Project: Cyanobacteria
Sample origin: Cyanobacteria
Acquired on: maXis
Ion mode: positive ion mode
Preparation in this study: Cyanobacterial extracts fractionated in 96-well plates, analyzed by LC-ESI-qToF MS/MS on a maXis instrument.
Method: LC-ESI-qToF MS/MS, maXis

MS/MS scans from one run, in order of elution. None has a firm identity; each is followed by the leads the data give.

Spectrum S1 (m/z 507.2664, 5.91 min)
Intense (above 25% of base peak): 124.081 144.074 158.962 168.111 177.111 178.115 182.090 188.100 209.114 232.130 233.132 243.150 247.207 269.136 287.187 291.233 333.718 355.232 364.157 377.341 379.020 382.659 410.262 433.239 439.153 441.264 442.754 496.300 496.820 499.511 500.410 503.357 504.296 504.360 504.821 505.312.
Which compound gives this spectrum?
Tentative composition C22H45NaO9P+. Another ion of the same compound would help confirm this.

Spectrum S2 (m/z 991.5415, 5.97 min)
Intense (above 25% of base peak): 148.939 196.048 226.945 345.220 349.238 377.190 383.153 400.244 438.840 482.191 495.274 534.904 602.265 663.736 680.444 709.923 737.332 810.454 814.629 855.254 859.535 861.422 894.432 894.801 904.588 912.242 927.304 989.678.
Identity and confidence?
Tentatively the lipid LPG 16:0 (C22H45O9P, [2M+Na]+). Another ion of the same compound would help confirm this.
Peaks:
  m/z 861.422 C36H72NaO17P2+ (C8H18O lost)

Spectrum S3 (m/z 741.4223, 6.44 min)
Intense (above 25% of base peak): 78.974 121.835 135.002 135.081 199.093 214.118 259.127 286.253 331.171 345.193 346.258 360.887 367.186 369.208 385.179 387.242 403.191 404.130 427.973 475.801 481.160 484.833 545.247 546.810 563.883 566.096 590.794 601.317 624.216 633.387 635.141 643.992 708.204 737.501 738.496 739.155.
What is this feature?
Tentative composition C41H58N4NaO7+. Another ion of the same compound would help confirm this.

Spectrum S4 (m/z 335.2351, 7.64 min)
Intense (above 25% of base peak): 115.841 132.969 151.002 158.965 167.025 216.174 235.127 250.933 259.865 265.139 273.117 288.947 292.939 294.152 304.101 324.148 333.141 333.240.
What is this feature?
Tentative composition C22H32NaO+. Another ion of the same compound would help confirm this.

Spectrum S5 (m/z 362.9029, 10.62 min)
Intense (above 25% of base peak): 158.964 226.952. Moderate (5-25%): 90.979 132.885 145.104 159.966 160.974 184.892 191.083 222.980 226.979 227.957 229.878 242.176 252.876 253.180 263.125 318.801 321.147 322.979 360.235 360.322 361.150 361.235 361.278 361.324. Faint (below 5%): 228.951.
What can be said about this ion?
Reads as inorganic or metal-containing ion.

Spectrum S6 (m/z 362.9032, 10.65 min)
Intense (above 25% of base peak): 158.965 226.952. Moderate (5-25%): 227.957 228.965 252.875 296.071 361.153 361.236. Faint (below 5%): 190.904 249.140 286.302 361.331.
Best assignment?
Reads as inorganic or metal-containing ion.

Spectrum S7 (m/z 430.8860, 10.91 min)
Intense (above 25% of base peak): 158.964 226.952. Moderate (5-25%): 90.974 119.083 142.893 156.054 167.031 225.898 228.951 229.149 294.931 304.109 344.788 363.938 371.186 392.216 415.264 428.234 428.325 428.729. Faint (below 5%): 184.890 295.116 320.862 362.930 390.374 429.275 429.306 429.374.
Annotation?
Reads as inorganic or metal-containing ion. A better scan would help confirm this.

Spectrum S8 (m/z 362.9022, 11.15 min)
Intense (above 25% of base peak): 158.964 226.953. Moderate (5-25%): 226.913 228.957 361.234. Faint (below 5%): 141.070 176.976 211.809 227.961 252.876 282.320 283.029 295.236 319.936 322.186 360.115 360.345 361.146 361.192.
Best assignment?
Reads as inorganic or metal-containing ion.
